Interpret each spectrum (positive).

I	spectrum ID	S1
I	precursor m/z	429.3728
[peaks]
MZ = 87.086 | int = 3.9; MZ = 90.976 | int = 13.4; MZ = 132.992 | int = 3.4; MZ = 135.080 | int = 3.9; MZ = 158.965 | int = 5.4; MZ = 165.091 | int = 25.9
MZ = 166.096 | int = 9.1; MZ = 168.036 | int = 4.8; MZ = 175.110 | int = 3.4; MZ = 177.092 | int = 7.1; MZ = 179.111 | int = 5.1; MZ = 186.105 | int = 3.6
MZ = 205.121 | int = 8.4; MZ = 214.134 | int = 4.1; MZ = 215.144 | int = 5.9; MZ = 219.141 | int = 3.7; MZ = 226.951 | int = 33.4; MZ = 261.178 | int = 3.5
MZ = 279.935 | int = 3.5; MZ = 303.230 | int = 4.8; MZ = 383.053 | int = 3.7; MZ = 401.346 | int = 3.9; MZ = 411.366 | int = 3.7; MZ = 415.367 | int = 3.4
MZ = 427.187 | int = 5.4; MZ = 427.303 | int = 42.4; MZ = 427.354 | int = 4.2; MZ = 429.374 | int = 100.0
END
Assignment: Composition C29H49O2+; not identified further. A better scan would help confirm this. RT 9.1 min.

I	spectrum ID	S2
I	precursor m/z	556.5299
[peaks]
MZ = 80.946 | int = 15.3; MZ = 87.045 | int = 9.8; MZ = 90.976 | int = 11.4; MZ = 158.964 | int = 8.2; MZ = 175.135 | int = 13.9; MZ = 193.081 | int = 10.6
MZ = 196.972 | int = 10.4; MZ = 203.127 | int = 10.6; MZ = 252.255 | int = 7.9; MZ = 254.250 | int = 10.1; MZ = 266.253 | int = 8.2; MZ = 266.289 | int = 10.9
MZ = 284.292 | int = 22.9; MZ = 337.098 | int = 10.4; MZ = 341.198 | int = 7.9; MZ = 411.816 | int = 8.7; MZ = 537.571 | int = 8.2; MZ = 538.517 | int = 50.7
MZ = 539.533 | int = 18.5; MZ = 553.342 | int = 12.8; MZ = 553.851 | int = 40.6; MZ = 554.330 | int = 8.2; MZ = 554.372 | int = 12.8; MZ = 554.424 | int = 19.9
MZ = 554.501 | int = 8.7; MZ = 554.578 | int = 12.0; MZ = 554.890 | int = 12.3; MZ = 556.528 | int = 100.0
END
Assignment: Tentative composition C34H70NO4+. RT 9.3 min.

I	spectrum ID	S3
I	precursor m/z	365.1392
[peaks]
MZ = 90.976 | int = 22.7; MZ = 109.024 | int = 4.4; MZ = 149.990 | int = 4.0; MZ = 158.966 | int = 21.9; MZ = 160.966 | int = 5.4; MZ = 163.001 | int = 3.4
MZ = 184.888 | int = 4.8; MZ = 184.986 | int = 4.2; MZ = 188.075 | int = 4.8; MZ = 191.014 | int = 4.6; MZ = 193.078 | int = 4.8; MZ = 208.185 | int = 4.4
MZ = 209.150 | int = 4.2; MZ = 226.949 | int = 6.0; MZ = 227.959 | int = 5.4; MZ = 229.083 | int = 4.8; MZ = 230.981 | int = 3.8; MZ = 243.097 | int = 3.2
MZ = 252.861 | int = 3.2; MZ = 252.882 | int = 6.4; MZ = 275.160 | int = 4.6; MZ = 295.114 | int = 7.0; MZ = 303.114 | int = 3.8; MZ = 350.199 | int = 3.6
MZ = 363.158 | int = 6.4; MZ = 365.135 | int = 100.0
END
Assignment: Tentative composition C20H22NaO5+. A better scan would help confirm this. RT 9.4 min.

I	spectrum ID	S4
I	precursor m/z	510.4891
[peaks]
MZ = 80.958 | int = 7.0; MZ = 99.116 | int = 5.3; MZ = 121.104 | int = 7.9; MZ = 131.008 | int = 4.9; MZ = 184.890 | int = 6.9; MZ = 216.924 | int = 7.7
MZ = 218.923 | int = 5.6; MZ = 224.238 | int = 4.9 | assignment = C15H30N+; MZ = 236.239 | int = 54.3 | assignment = C16H30N+; MZ = 237.244 | int = 8.1; MZ = 252.266 | int = 11.2; MZ = 254.249 | int = 14.9 | assignment = C16H32NO+
MZ = 264.217 | int = 5.8; MZ = 264.269 | int = 85.1 | assignment = C18H34N+; MZ = 265.271 | int = 27.4; MZ = 282.253 | int = 7.6; MZ = 283.194 | int = 4.7; MZ = 283.290 | int = 4.9
MZ = 301.322 | int = 6.2; MZ = 311.179 | int = 9.5; MZ = 340.836 | int = 6.3; MZ = 399.929 | int = 8.6; MZ = 432.297 | int = 5.3; MZ = 468.032 | int = 7.4
MZ = 474.465 | int = 12.3 | assignment = C32H60NO+ (loss of 2 H2O); MZ = 492.478 | int = 100.0 | assignment = C32H62NO2+ (loss of H2O); MZ = 493.478 | int = 25.1; MZ = 494.494 | int = 5.1
END
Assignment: Tentatively the lipid Cer 32:1;O2 (C32H63NO3, [M+H]+). RT 9.2 min.

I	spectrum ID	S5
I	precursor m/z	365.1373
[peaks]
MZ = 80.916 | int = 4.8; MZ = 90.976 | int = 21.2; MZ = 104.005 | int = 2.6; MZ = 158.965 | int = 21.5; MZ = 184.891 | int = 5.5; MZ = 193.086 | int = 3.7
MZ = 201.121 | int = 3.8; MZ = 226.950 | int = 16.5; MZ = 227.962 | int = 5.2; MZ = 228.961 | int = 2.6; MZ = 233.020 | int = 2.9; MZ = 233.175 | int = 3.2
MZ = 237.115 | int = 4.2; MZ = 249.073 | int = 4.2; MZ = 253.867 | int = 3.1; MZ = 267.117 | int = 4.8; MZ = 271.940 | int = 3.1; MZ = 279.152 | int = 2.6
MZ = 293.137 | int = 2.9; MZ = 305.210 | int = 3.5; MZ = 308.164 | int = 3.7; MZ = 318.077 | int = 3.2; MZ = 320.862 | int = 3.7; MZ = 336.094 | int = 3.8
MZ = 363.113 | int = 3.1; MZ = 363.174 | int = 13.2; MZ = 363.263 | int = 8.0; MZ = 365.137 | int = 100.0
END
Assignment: Tentative composition C20H22NaO5+. A better scan would help confirm this. RT 9.4 min.

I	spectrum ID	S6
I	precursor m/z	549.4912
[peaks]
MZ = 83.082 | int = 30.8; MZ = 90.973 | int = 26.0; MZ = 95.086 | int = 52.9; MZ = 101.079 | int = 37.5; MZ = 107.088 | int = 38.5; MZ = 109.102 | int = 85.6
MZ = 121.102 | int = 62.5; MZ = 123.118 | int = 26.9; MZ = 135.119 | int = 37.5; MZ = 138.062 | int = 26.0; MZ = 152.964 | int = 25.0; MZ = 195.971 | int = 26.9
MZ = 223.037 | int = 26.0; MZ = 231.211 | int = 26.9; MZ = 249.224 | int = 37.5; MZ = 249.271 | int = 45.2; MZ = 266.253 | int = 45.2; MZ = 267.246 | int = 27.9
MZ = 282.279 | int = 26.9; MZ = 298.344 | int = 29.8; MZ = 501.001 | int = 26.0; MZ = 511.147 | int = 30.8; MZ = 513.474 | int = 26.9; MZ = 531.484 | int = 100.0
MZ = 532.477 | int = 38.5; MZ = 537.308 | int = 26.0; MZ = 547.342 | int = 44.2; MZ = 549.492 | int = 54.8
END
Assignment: Tentative composition C35H65O4+. Another ion of the same compound would help confirm this. Some main peaks are unassigned, so the spectrum may be mixed. RT 9.2 min.

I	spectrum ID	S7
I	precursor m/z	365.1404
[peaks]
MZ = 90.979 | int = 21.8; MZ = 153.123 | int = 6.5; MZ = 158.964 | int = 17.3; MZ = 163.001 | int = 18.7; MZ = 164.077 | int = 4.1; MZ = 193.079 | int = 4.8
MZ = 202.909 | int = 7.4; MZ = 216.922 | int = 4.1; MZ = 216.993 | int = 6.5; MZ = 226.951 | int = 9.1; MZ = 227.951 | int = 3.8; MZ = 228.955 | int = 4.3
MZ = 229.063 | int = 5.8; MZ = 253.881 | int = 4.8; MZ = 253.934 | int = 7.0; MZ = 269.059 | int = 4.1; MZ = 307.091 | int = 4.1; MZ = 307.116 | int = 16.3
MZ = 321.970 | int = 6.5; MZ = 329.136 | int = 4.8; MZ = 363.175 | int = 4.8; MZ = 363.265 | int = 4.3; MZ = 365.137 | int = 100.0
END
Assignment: Tentative composition C20H22NaO5+. A better scan would help confirm this. RT 9.3 min.

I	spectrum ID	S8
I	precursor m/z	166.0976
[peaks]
MZ = 81.042 | int = 4.2; MZ = 83.058 | int = 4.4; MZ = 84.044 | int = 5.1 | assignment = C4H6NO+ (loss of C4H6N2); MZ = 124.052 | int = 4.9 | assignment = C5H6N3O+ (loss of C3H6); MZ = 124.088 | int = 98.6 | assignment = C6H10N3+ (loss of C2H2O); MZ = 125.086 | int = 8.4
MZ = 148.087 | int = 9.9 | assignment = C8H10N3+ (loss of H2O); MZ = 166.098 | int = 100.0 | assignment = C8H12N3O+ precursor
END
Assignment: Ion C8H12N3O+, likely [M+H]+ of C8H11N3O; structure open. RT 9.1 min.
Candidates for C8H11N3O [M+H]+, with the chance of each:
  N-(2,5-dimethylpyrimidin-4-yl)acetamide, CC(=O)Nc1nc(C)ncc1C (in silico): 9%
  CC(=O)Nc1cnc(C)nc1C (in silico): 4%
  CC(=O)Nc1nc(C)cnc1C (in silico): 4%
  something else: 83%

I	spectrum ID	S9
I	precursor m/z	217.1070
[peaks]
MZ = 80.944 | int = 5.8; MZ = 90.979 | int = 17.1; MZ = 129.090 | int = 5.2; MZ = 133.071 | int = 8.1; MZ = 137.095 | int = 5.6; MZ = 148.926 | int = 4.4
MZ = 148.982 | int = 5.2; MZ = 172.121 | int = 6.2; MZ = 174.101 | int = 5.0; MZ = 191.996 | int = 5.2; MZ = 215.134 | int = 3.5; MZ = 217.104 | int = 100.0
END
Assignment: Reads as inorganic or metal-containing ion. A better scan would help confirm this. RT 9.4 min.

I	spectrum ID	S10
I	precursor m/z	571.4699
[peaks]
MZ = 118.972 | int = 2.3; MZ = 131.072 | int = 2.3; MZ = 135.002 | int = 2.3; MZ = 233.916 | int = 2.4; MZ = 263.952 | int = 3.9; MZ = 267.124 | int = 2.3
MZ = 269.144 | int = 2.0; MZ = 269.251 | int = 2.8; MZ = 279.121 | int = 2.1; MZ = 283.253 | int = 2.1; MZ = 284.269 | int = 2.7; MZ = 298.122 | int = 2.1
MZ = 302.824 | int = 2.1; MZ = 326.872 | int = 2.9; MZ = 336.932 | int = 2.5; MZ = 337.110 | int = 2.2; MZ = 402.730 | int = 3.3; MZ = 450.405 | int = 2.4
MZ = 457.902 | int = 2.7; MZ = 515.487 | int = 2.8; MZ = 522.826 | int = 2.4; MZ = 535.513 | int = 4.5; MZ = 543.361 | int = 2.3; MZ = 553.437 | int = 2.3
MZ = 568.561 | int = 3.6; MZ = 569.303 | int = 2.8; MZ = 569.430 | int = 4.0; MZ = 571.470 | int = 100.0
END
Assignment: Tentative composition C35H64NaO4+. Another ion of the same compound would help confirm this. RT 9.2 min.

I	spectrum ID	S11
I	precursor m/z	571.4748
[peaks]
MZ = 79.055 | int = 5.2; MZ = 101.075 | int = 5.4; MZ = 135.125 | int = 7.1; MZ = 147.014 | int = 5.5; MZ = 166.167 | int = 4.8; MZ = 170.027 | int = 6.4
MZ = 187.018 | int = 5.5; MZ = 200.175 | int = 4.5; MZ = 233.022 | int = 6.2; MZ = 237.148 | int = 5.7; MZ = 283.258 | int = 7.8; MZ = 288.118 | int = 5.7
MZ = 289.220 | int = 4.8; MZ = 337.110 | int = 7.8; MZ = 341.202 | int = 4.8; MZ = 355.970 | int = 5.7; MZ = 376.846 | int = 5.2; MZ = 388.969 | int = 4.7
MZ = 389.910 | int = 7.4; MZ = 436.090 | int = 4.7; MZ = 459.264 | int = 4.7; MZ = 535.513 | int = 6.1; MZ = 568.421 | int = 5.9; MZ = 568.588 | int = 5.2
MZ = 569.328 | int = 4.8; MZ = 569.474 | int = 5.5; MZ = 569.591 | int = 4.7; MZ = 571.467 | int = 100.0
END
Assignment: Tentative composition C35H64NaO4+. Another ion of the same compound would help confirm this. RT 9.2 min.

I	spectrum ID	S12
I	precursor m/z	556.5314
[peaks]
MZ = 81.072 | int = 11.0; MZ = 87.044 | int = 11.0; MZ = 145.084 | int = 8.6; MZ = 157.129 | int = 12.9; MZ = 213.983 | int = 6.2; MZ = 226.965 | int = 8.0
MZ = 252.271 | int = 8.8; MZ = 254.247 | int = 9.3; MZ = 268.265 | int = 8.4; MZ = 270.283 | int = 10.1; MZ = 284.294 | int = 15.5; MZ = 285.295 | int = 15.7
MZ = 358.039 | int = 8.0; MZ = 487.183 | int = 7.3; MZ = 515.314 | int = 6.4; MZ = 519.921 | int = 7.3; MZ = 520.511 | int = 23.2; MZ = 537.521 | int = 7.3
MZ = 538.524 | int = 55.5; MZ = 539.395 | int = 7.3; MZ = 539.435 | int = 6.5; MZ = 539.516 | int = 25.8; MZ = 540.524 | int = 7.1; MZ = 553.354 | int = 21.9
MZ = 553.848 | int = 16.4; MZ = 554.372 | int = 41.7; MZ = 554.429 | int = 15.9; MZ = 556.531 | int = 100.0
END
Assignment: Tentatively the lipid Cer 34:0;O3 (C34H69NO4, [M+H]+). RT 9.3 min.

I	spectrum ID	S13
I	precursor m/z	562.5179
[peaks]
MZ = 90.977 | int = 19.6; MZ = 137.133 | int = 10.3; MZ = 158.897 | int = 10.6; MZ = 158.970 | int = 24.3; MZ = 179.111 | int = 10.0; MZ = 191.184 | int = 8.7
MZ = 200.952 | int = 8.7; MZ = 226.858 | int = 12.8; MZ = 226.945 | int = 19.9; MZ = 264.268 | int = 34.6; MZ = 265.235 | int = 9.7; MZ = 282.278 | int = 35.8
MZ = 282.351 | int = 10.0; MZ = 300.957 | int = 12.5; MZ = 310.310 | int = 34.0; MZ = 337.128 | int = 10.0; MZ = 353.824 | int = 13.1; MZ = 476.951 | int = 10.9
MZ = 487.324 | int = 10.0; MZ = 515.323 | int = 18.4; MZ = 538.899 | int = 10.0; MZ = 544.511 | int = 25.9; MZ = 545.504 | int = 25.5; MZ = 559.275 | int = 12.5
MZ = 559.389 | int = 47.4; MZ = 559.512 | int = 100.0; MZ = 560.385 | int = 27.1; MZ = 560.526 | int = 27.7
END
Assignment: Composition C36H68NO3+; not identified further. A better scan would help confirm this. Some main peaks are unassigned, so the spectrum may be mixed. RT 9.4 min.

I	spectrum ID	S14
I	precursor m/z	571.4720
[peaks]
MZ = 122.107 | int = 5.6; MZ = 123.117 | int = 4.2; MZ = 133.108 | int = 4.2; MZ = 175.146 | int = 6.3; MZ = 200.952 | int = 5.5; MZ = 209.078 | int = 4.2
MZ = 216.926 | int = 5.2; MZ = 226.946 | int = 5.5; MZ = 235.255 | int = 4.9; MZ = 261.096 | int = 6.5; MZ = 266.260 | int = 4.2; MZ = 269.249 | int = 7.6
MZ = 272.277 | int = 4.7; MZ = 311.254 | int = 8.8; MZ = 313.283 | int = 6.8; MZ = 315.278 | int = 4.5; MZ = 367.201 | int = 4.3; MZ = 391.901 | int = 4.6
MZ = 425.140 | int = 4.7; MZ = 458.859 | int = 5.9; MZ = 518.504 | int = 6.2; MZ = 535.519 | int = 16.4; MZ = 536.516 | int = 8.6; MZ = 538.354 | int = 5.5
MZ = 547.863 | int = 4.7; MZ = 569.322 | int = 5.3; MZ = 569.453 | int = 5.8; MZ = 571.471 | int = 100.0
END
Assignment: Tentative composition C35H64NaO4+. Another ion of the same compound would help confirm this. RT 9.2 min.

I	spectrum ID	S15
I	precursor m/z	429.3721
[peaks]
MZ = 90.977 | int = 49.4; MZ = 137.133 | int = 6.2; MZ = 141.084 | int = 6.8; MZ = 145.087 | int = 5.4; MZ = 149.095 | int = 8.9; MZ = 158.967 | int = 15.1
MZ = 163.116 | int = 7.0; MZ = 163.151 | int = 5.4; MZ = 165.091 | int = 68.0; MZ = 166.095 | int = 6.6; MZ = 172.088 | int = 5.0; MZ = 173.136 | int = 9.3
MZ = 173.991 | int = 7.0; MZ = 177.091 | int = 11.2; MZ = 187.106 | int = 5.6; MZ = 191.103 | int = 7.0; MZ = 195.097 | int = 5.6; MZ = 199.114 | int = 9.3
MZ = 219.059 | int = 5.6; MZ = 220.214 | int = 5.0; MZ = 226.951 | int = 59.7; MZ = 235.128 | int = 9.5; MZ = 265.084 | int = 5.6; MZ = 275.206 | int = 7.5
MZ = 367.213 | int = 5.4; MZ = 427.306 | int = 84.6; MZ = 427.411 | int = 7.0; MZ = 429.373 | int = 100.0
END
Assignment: Composition C29H49O2+; not identified further. A better scan would help confirm this. RT 9.1 min.

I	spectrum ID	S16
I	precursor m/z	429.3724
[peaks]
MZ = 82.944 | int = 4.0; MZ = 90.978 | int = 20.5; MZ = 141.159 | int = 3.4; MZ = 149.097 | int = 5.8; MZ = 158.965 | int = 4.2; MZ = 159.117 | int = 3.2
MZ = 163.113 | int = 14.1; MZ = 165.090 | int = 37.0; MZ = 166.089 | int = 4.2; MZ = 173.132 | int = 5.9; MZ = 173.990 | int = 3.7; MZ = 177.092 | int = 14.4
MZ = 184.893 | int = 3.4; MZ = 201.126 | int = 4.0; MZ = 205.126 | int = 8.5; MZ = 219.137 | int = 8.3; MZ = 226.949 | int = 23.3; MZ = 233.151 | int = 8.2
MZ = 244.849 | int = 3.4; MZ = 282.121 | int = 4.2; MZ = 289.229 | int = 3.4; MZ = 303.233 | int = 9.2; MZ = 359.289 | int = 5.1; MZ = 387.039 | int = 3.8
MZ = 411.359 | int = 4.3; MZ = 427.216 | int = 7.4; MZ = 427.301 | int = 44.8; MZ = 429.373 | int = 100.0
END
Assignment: Tentative composition C29H49O2+. RT 9.1 min.

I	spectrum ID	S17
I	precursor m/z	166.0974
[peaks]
MZ = 83.060 | int = 4.3 | assignment = C4H7N2+ (loss of C4H5NO); MZ = 84.042 | int = 11.1; MZ = 121.076 | int = 3.2 | assignment = C7H9N2+ (loss of CH3NO); MZ = 123.092 | int = 4.1 | assignment = C7H11N2+ (loss of HNCO); MZ = 124.086 | int = 73.8 | assignment = C6H10N3+ (loss of C2H2O); MZ = 125.071 | int = 6.7 | assignment = C6H9N2O+ (loss of C2H3N)
MZ = 125.094 | int = 6.9; MZ = 148.089 | int = 7.3 | assignment = C8H10N3+ (loss of H2O); MZ = 149.084 | int = 3.2; MZ = 166.097 | int = 100.0 | assignment = C8H12N3O+ precursor
END
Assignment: Ion C8H12N3O+, likely [M+H]+ of C8H11N3O; structure open. RT 9.4 min.
Candidates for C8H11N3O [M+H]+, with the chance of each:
  CC(=O)Nc1ccc(C)c(N)n1 (in silico): 8%
  CC(=O)Nc1cc(C)cc(N)n1 (in silico): 4%
  CC(=O)Nc1nc(N)ccc1C (in silico): 3%
  something else: 85%

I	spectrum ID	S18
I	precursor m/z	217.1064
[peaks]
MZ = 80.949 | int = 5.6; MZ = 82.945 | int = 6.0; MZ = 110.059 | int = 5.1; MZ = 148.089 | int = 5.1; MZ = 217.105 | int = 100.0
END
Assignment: Reads as inorganic or metal-containing ion. A better scan would help confirm this. RT 9.4 min.

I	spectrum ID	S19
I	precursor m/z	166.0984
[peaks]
MZ = 84.044 | int = 5.5 | assignment = C4H6NO+ (loss of C4H6N2); MZ = 124.087 | int = 73.8 | assignment = C6H10N3+ (loss of C2H2O); MZ = 125.073 | int = 8.7 | assignment = C6H9N2O+ (loss of C2H3N); MZ = 125.077 | int = 9.9; MZ = 148.086 | int = 12.1; MZ = 166.097 | int = 100.0 | assignment = C8H12N3O+ precursor
END
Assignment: Ion C8H12N3O+, likely [M+H]+ of C8H11N3O; structure open. RT 9.4 min.
Candidates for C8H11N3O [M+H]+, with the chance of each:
  N-(2,5-dimethylpyrimidin-4-yl)acetamide, CC(=O)Nc1nc(C)ncc1C (in silico): 9%
  CC(=O)Nc1cnc(C)nc1C (in silico): 4%
  CC(=O)Nc1nc(C)cnc1C (in silico): 4%
  something else: 83%

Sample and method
Organism or sample type: Homo sapiens
Instrument: impact
Study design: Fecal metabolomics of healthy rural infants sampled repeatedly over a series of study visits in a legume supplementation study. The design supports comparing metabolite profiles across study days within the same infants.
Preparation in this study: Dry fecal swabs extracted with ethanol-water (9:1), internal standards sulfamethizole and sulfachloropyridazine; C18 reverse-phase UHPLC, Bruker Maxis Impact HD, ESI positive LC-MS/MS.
Clinical group: healthy
Extract: ethanol-water (9:1)
Material: feces
Method: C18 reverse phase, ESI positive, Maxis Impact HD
Time: day 0
Title: Malawi Legume Study
Tags: Stool, metabolomics
